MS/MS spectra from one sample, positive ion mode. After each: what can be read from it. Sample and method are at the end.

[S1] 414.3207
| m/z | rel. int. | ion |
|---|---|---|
| 67.0546 | 11 | C5H7+ |
| 71.0495 | 9 | C4H7O+ |
| 79.0544 | 14 | C6H7+ |
| 81.0700 | 16 | C6H9+ |
| 89.0597 | 11 |  |
| 91.0543 | 14 | C7H7+ |
| 93.0699 | 19 | C7H9+ |
| 95.0855 | 12 | C7H11+ |
| 105.0699 | 13 | C8H9+ |
| 107.0855 | 11 | C8H11+ |
| 117.0701 | 9 | C9H9+ |
| 119.0855 | 100 | C9H11+ |
| 121.1012 | 21 | C9H13+ |
| 129.0699 | 11 | C10H9+ |
| 131.0857 | 11 | C10H11+ |
| 147.1166 | 9 | C11H15+ |
| 167.1067 | 19 | C10H15O2+ |
| 171.1166 | 10 | C13H15+ |
Which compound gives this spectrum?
C23H44NO5+; most likely C23H40O5 as [M+NH4]+. No structure assigned. (p = 0.84). It comes off at 243 s.
Structure candidates for C23H40O5 [M+NH4]+, most likely first: 0.07 Radiclonic acid, CCC(C)CC(C)CC(CO)CC(C)C=C(C)C=C(CC(C)C(=O)O)C(=O)O | 0.06 Pimilprost, CCCCC(C)CC(O)C=CC1C(O)CC2CC(CCOCC(=O)OC)CC21 | 0.04 10-F2-dihomo-IsoP, CCCCCC1C(O)CC(O)C1C=CC(O)CC=CCCCCCCC(=O)O | 0.83 not listed

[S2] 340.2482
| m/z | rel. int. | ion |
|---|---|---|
| 67.0547 | 6 | C5H7+ |
| 79.0543 | 4 |  |
| 81.0700 | 6 | C6H9+ |
| 91.0540 | 5 | C7H7+ |
| 93.0699 | 10 | C7H9+ |
| 105.0697 | 9 | C8H9+ |
| 117.0700 | 4 | C9H9+ |
| 131.0857 | 5 | C10H11+ |
| 135.1167 | 4 |  |
| 137.0597 | 39 | C8H9O2+ |
| 157.1019 | 4 |  |
| 161.0956 | 4 | C11H13O+ |
| 187.1117 | 4 |  |
| 203.1799 | 4 | C15H23+ |
| 249.1856 | 6 | C16H25O2+ (loss of C3H9NO2) |
| 277.1794 | 100 | C17H25O3+ (loss of C2H9NO) |
| 278.1831 | 5 |  |
| 295.1886 | 25 |  |
Identity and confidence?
C19H34NO4+; most likely C19H30O4 as [M+NH4]+. No structure assigned. (p = 0.88). It comes off at 247 s.

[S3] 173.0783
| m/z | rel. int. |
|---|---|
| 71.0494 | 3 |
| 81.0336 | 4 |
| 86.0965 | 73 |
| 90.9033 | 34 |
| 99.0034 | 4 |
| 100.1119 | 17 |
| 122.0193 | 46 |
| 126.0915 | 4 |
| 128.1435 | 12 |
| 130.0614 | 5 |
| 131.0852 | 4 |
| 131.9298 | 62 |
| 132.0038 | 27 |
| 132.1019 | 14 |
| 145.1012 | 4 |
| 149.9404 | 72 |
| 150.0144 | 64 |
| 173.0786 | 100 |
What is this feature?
No confident match or formula. It comes off at 228 s.

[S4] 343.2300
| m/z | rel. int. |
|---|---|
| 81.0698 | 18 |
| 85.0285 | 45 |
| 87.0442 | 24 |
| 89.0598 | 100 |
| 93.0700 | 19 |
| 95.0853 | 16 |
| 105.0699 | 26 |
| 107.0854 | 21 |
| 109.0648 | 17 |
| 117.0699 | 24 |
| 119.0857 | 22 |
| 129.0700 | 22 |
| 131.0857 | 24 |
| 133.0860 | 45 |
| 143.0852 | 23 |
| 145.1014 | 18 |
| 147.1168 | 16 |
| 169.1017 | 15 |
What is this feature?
By mass alone: 143.0852 C11H11+, 131.0857 C10H11+, 129.0700 C10H9+, 119.0857 C9H11+, 117.0699 C9H9+, 107.0854 C8H11+, 105.0699 C8H9+, 95.0853 C7H11+, 93.0700 C7H9+, 89.0598 C4H9O2+, 87.0442 C4H7O2+, 85.0285 C4H5O2+, 81.0698 C6H9+. Possible markers: 89.0598 (polyethylene glycol unit). It comes off at 221 s.

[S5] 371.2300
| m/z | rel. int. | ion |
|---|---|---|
| 67.0546 | 4 | C5H7+ |
| 69.0703 | 4 | C5H9+ |
| 73.0287 | 14 | C3H5O2+ |
| 81.0702 | 4 | C6H9+ |
| 85.0286 | 12 | C4H5O2+ |
| 87.0441 | 6 | C4H7O2+ |
| 89.0597 | 100 | C4H9O2+ |
| 93.0699 | 10 | C7H9+ |
| 95.0855 | 11 | C7H11+ |
| 105.0701 | 11 | C8H9+ |
| 107.0857 | 4 | C8H11+ |
| 119.0856 | 4 |  |
| 133.0861 | 46 | C6H13O3+ |
| 135.0803 | 4 |  |
| 135.1169 | 4 |  |
| 147.0806 | 4 |  |
| 177.1129 | 4 | C8H17O4+ |
| 268.2627 | 19 |  |
Which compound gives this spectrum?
Likely Octaethylene glycol, OCCOCCOCCOCCOCCOCCOCCOCCO or a close isomer (C16H34O9, [M+H]+). (p = 0.71). It comes off at 231 s.
Structure candidates for C16H34O9 [M+H]+, most likely first: 0.42 Octaethylene glycol, OCCOCCOCCOCCOCCOCCOCCOCCO | 0.58 not listed

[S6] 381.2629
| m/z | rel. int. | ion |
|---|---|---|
| 67.0546 | 7 | C5H7+ |
| 81.0701 | 13 | C6H9+ |
| 107.0855 | 10 | C8H11+ |
| 109.0647 | 7 | C7H9O+ |
| 119.0856 | 6 | C9H11+ |
| 133.1011 | 8 | C10H13+ |
| 135.0803 | 10 | C9H11O+ |
| 137.0598 | 100 | C8H9O2+ |
| 151.0754 | 10 | C9H11O2+ |
| 153.1276 | 8 | C10H17O+ |
| 177.1272 | 14 | C12H17O+ |
| 179.1066 | 17 | C11H15O2+ |
| 193.1226 | 9 | C12H17O2+ |
| 205.1588 | 6 | C14H21O+ |
| 319.2256 | 8 | C20H31O3+ (loss of C2H6O2) |
| 347.2590 | 6 |  |
| 348.2662 | 25 |  |
| 381.2647 | 8 | C22H37O5+ precursor |
What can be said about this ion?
Tentative composition C22H37O5+. This scan alone may not settle the call. (p = 0.88). It comes off at 248 s.

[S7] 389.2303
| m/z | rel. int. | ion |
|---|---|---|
| 67.0545 | 16 | C5H7+ |
| 81.0701 | 40 | C6H9+ |
| 89.0597 | 100 |  |
| 91.0544 | 10 | C7H7+ |
| 93.0698 | 27 | C7H9+ |
| 95.0857 | 36 | C7H11+ |
| 109.0646 | 18 | C7H9O+ |
| 117.0700 | 13 | C9H9+ |
| 119.0852 | 30 | C9H11+ |
| 121.1014 | 10 | C9H13+ |
| 133.0860 | 47 |  |
| 141.0918 | 9 | C8H13O2+ |
| 145.1017 | 9 | C11H13+ |
| 147.0804 | 13 | C10H11O+ |
| 159.1014 | 17 | C8H15O3+ |
| 173.1169 | 12 | C9H17O3+ |
| 371.2294 | 9 |  |
| 389.2296 | 100 | C21H34NaO5+ precursor |
Which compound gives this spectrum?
C21H34NaO5+; most likely C21H34O5 as [M+Na]+. No structure assigned. This scan alone may not settle the call. (p = 0.81). It comes off at 233 s.

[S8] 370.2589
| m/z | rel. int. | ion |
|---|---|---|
| 67.0545 | 14 | C5H7+ |
| 79.0544 | 30 | C6H7+ |
| 81.0701 | 30 | C6H9+ |
| 87.0441 | 28 | C4H7O2+ |
| 89.0597 | 100 |  |
| 91.0541 | 35 | C7H7+ |
| 93.0699 | 40 | C7H9+ |
| 95.0854 | 34 | C7H11+ |
| 105.0698 | 39 | C8H9+ |
| 107.0857 | 12 | C8H11+ |
| 109.0646 | 27 | C7H9O+ |
| 111.0439 | 14 | C6H7O2+ |
| 117.0698 | 12 | C9H9+ |
| 119.0856 | 12 | C9H11+ |
| 121.1012 | 13 | C9H13+ |
| 129.0691 | 12 | C10H9+ |
| 133.0858 | 37 |  |
| 137.0597 | 32 | C8H9O2+ |
Annotation?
C20H36NO5+; most likely C20H32O5 as [M+NH4]+. No structure assigned. (p = 0.79). It comes off at 221 s.

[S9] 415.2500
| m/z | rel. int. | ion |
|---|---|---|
| 59.0610 | 22 |  |
| 73.0290 | 25 | C3H5O2+ |
| 79.0547 | 8 | C6H7+ |
| 81.0699 | 7 | C6H9+ |
| 85.0287 | 6 | C4H5O2+ |
| 87.0444 | 9 | C4H7O2+ |
| 89.0598 | 100 |  |
| 119.0862 | 7 | C9H11+ |
| 121.1012 | 6 | C9H13+ |
| 131.0711 | 6 | C6H11O3+ |
| 133.0654 | 5 | C9H9O+ |
| 133.0861 | 50 |  |
| 177.1129 | 6 |  |
| 267.1231 | 24 | C14H19O5+ |
| 268.1244 | 6 |  |
| 283.1775 | 6 |  |
| 285.1342 | 8 |  |
| 415.2466 | 53 | C25H35O5+ precursor |
Best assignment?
Tentative composition C25H35O5+. This scan alone may not settle the call. (p = 0.72). It comes off at 220 s.

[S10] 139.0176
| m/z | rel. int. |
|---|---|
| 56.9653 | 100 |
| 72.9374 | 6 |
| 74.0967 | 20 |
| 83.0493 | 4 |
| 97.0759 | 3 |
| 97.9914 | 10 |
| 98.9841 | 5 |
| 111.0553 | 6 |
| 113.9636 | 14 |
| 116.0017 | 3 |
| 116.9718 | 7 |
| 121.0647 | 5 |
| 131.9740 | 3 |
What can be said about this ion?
Reads as inorganic or metal-containing ion. (p = 0.80). It comes off at 245 s.

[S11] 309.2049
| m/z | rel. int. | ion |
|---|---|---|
| 81.0700 | 12 | C6H9+ |
| 95.0857 | 3 |  |
| 109.0651 | 6 | C7H9O+ |
| 111.0438 | 15 | C6H7O2+ |
| 135.1169 | 5 | C10H15+ |
| 137.0597 | 100 | C8H9O2+ |
| 147.1175 | 8 | C11H15+ |
| 149.0971 | 6 | C10H13O+ |
| 161.0968 | 9 | C11H13O+ |
| 161.1331 | 3 |  |
| 163.1119 | 3 |  |
| 175.1129 | 3 |  |
| 203.1794 | 12 | C15H23+ |
| 231.1741 | 14 | C16H23O+ (loss of C2H6O3) |
| 249.1850 | 11 | C16H25O2+ (loss of C2H4O2) |
| 277.1792 | 54 | C17H25O3+ (loss of CH4O) |
| 278.1847 | 4 |  |
| 295.1883 | 13 |  |
Annotation?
C18H29O4+; most likely C18H28O4 as [M+H]+. No structure assigned. (p = 0.79). It comes off at 248 s.

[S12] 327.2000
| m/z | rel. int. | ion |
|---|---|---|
| 73.0286 | 12 | C3H5O2+ |
| 81.0702 | 3 |  |
| 87.0443 | 8 | C4H7O2+ |
| 89.0597 | 100 | C4H9O2+ (piece *CCOCCO) |
| 93.0699 | 2 |  |
| 95.0856 | 2 |  |
| 117.0701 | 3 |  |
| 129.0698 | 2 |  |
| 133.0859 | 54 | C6H13O3+ (piece *CCOCCOCCO) |
| 143.0855 | 2 |  |
| 157.1020 | 2 |  |
| 177.1122 | 9 | C8H17O4+ (piece *CCOCCOCCOCCO) |
| 283.1748 | 7 | C12H27O7+ (loss of C2H4O) |
Which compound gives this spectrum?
Likely heptaethylene glycol, OCCOCCOCCOCCOCCOCCOCCO (C14H30O8, [M+H]+). Class: Organooxygen compounds. (p = 0.73). It comes off at 256 s.
Structure candidates for C14H30O8 [M+H]+, most likely first: 0.73 heptaethylene glycol, OCCOCCOCCOCCOCCOCCOCCO | 0.27 not listed

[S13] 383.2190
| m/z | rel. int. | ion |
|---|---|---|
| 67.0545 | 3 |  |
| 71.0861 | 3 |  |
| 73.0288 | 3 |  |
| 79.0545 | 5 | C6H7+ |
| 81.0701 | 10 | C6H9+ |
| 89.0598 | 5 |  |
| 93.0700 | 5 | C7H9+ |
| 95.0492 | 3 |  |
| 105.0696 | 6 | C8H9+ |
| 107.0857 | 3 |  |
| 117.0700 | 3 |  |
| 119.0855 | 4 | C9H11+ |
| 123.0801 | 13 | C8H11O+ |
| 133.1011 | 4 | C10H13+ |
| 137.0602 | 4 | C8H9O2+ |
| 179.1430 | 84 | C12H19O+ |
| 293.2114 | 7 | C18H29O3+ (loss of C4H3NaO) |
| 383.2190 | 100 | C22H32NaO4+ precursor |
Best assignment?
Probably FA 22:6;O2, C22H32O4, as [M+Na]+. This scan alone may not settle the call. (p = 0.72). It comes off at 244 s.

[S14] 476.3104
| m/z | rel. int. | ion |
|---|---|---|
| 86.0965 | 20 | C5H12N+ |
| 89.0599 | 3 |  |
| 104.1070 | 100 | C5H14NO+ |
| 140.0680 | 4 |  |
| 146.9819 | 3 |  |
| 417.2374 | 26 | C19H39NaO6P+ (loss of C3H9N) |
What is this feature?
Probably LPC O-14:0, C22H48NO6P, as [M+Na]+. (p = 0.83). It comes off at 238 s.

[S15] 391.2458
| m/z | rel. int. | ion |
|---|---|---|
| 57.0704 | 11 | C4H9+ |
| 67.0546 | 2 |  |
| 71.0859 | 17 | C5H11+ |
| 79.0544 | 2 |  |
| 81.0701 | 5 | C6H9+ |
| 93.0697 | 3 |  |
| 95.0853 | 2 |  |
| 105.0699 | 2 |  |
| 149.0234 | 100 | C8H5O3+ |
| 167.0339 | 7 | C8H7O4+ |
| 183.0623 | 2 |  |
| 391.2459 | 17 | C21H36NaO5+ precursor |
Annotation?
C21H36NaO5+; most likely C21H36O5 as [M+Na]+. No structure assigned. This scan alone may not settle the call. (p = 0.85). It comes off at 246 s.

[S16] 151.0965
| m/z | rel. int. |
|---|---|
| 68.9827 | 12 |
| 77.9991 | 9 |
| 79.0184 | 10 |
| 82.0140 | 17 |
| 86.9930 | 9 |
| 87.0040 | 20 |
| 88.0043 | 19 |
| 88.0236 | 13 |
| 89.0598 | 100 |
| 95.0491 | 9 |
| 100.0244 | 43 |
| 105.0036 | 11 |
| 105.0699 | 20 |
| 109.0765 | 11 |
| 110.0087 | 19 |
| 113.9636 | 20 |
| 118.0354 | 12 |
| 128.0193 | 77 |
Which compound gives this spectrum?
[M+H]+ of C6H14O4; a weak lead is Triethylene glycol, OCCOCCOCCO or something close to it. Much of the strong signal is not assigned to this ion. It comes off at 229 s.

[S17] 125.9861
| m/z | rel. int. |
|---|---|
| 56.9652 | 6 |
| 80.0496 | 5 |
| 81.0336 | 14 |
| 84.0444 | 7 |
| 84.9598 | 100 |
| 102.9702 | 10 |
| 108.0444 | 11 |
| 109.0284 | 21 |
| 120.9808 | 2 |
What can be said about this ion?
Reads as calcium adduct ion (CaC3H4NO2+). (p = 0.65). It comes off at 241 s.

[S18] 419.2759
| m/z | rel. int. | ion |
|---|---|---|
| 67.0547 | 14 | C5H7+ |
| 79.0543 | 7 | C6H7+ |
| 81.0701 | 24 | C6H9+ |
| 93.0700 | 20 | C7H9+ |
| 95.0855 | 7 | C7H11+ |
| 101.0709 | 9 |  |
| 105.0700 | 8 | C8H9+ |
| 117.0699 | 7 | C9H9+ |
| 119.0856 | 17 | C9H11+ |
| 121.1014 | 21 | C9H13+ |
| 131.0858 | 20 | C10H11+ |
| 147.0419 | 17 | C7H8NaO2+ |
| 167.1067 | 20 | C10H15O2+ |
| 318.1804 | 21 | C17H27NaO4+• |
| 319.1876 | 8 | C17H28NaO4+ |
| 329.2482 | 17 | C22H33O2+ (loss of CH7NaO3) |
| 383.2206 | 16 |  |
| 419.2769 | 100 | C23H40NaO5+ precursor |
What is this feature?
C23H40NaO5+; most likely C23H40O5 as [M+Na]+. No structure assigned. (p = 0.79). It comes off at 255 s.

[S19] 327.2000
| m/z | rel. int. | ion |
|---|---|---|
| 67.0547 | 6 | C5H7+ |
| 69.0703 | 2 |  |
| 73.0286 | 12 | C3H5O2+ |
| 79.0543 | 3 |  |
| 81.0702 | 3 |  |
| 87.0441 | 8 | C4H7O2+ |
| 89.0598 | 100 | C4H9O2+ (piece *CCOCCO) |
| 93.0701 | 6 | C7H9+ |
| 95.0854 | 3 |  |
| 105.0700 | 2 |  |
| 121.1012 | 3 |  |
| 129.0699 | 3 |  |
| 133.0860 | 51 | C6H13O3+ (piece *CCOCCOCCO) |
| 143.0854 | 6 | C11H11+ |
| 157.1019 | 3 |  |
| 171.1177 | 2 |  |
| 177.1125 | 5 | C8H17O4+ (piece *CCOCCOCCOCCO) |
| 283.1744 | 8 | C12H27O7+ (loss of C2H4O) |
Best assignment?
Likely heptaethylene glycol, OCCOCCOCCOCCOCCOCCOCCO (C14H30O8, [M+H]+). (p = 0.72). It comes off at 230 s.
Structure candidates for C14H30O8 [M+H]+, most likely first: 0.72 heptaethylene glycol, OCCOCCOCCOCCOCCOCCOCCO | 0.28 not listed

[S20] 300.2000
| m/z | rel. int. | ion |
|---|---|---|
| 69.0704 | 4 |  |
| 81.0705 | 10 | C6H9+ |
| 89.0597 | 100 | C4H9O2+ |
| 93.0702 | 9 | C7H9+ |
| 95.0860 | 4 |  |
| 105.0701 | 5 | C8H9+ |
| 117.0702 | 8 | C9H9+ |
| 119.0859 | 8 | C9H11+ |
| 129.0699 | 8 | C10H9+ |
| 131.0858 | 10 | C10H11+ |
| 133.0860 | 50 | C6H13O3+ |
| 143.0860 | 9 | C11H11+ |
| 157.1017 | 10 | C12H13+ |
| 171.1175 | 11 |  |
| 177.1130 | 11 |  |
| 197.1331 | 4 |  |
| 282.2805 | 8 |  |
| 283.1746 | 27 | C12H27O7+ (loss of NH3) |
What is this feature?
Tentatively Hexaethylene glycol, OCCOCCOCCOCCOCCOCCO (C12H26O7, [M+NH4]+). This scan alone may not settle the call. (p = 0.67). It comes off at 241 s.
Structure candidates for C12H26O7 [M+NH4]+, most likely first: 0.67 Hexaethylene glycol, OCCOCCOCCOCCOCCOCCO | 0.33 not listed

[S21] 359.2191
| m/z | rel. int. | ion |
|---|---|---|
| 67.0546 | 7 | C5H7+ |
| 79.0546 | 11 | C6H7+ |
| 81.0702 | 10 | C6H9+ |
| 91.0544 | 33 | C7H7+ |
| 93.0699 | 11 | C7H9+ |
| 95.0856 | 6 | C7H11+ |
| 105.0699 | 40 | C8H9+ |
| 107.0494 | 9 | C7H7O+ |
| 109.0648 | 9 | C7H9O+ |
| 117.0699 | 9 | C9H9+ |
| 123.0802 | 8 | C8H11O+ |
| 129.0699 | 6 | C10H9+ |
| 131.0853 | 7 | C10H11+ |
| 137.0602 | 23 | C8H9O2+ |
| 145.1015 | 7 | C11H13+ |
| 147.1171 | 9 | C11H15+ |
| 179.0673 | 12 | C8H12NaO3+ |
| 359.2192 | 100 | C20H32NaO4+ precursor |
Which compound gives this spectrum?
C20H32NaO4+; most likely C20H32O4 as [M+Na]+. No structure assigned. This ion alone may not settle the call. (p = 0.87). It comes off at 249 s.

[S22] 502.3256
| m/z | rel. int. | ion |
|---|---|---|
| 86.0965 | 21 | C5H12N+ |
| 104.1069 | 100 | C5H14NO+ |
| 146.9816 | 3 |  |
| 443.2531 | 15 | C21H41NaO6P+ (loss of C3H9N) |
| 502.3260 | 2 | C24H50NNaO6P+ precursor |
Identity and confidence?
C24H50NNaO6P+; most likely C24H50NO6P as [M+Na]+. No structure assigned. Class: Glycerophospholipids. (p = 0.99). It comes off at 249 s.

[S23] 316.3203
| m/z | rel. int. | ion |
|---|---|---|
| 57.0704 | 7 | C4H9+ |
| 70.0653 | 5 | C4H8N+ |
| 71.0858 | 9 | C5H11+ |
| 79.0543 | 4 | C6H7+ |
| 81.0700 | 9 | C6H9+ |
| 85.1012 | 5 | C6H13+ |
| 88.0758 | 13 | C4H10NO+ |
| 91.0541 | 5 |  |
| 93.0698 | 6 | C7H9+ |
| 105.0699 | 3 |  |
| 106.0863 | 23 | C4H12NO2+ |
| 117.0696 | 4 |  |
| 119.0854 | 4 |  |
| 129.0698 | 4 |  |
| 131.0854 | 4 |  |
| 151.1120 | 5 |  |
| 299.1995 | 4 |  |
| 316.3207 | 100 | C19H42NO2+ precursor |
Annotation?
Tentative composition C19H42NO2+. (p = 0.59). It comes off at 237 s.
Structure candidates for C19H38O2 [M+NH4]+, most likely first: 0.25 Methyl stearate, CCCCCCCCCCCCCCCCCC(=O)OC | 0.06 FA 19:0, CCCCCCCCCCCCCCCCCCC(=O)O | 0.69 not listed

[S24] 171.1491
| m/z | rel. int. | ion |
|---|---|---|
| 55.0547 | 5 | C4H7+ |
| 70.0656 | 4 | C4H8N+ |
| 72.0446 | 66 | C3H6NO+ (loss of C6H13N) |
| 72.0810 | 5 | C4H10N+ (loss of C5H9NO) |
| 83.0857 | 19 | C6H11+ (loss of C3H8N2O) |
| 88.9526 | 100 |  |
| 89.0710 | 92 | C3H9N2O+ (loss of C6H10) |
| 100.1121 | 57 | C6H14N+ (loss of C3H5NO) |
| 106.9630 | 6 |  |
| 113.1075 | 12 | C6H13N2+ (loss of C3H6O) |
| 126.0548 | 5 |  |
| 129.0699 | 7 |  |
| 130.0614 | 21 |  |
| 130.0865 | 5 |  |
| 130.9664 | 14 |  |
| 142.1465 | 25 |  |
| 148.9772 | 15 |  |
| 171.1491 | 95 | C9H19N2O+ precursor |
What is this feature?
C9H19N2O+; most likely C9H18N2O as [M+H]+. No structure assigned. (p = 0.88). It comes off at 234 s.
Structure candidates for C9H18N2O [M+H]+, most likely first: 0.32 3-Cyclohexyl-1,1-dimethylurea, CN(C)C(=O)NC1CCCCC1 | 0.04 1-Cyclohexyl-3-ethylurea, CCNC(=O)NC1CCCCC1 | 0.64 not listed

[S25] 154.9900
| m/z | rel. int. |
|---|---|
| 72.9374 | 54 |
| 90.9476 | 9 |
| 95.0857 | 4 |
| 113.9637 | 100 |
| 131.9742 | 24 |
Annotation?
Reads as inorganic or metal-containing ion. (p = 0.80). It comes off at 235 s.

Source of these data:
Source given for the study: environmental samples
MS platform: Q Exactive
Preparation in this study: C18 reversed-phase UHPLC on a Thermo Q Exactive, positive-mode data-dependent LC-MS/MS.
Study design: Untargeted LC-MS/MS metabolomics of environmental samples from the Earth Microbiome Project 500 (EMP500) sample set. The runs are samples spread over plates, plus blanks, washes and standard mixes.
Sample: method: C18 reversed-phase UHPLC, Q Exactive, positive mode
Title: EMP 500 Metabolomics
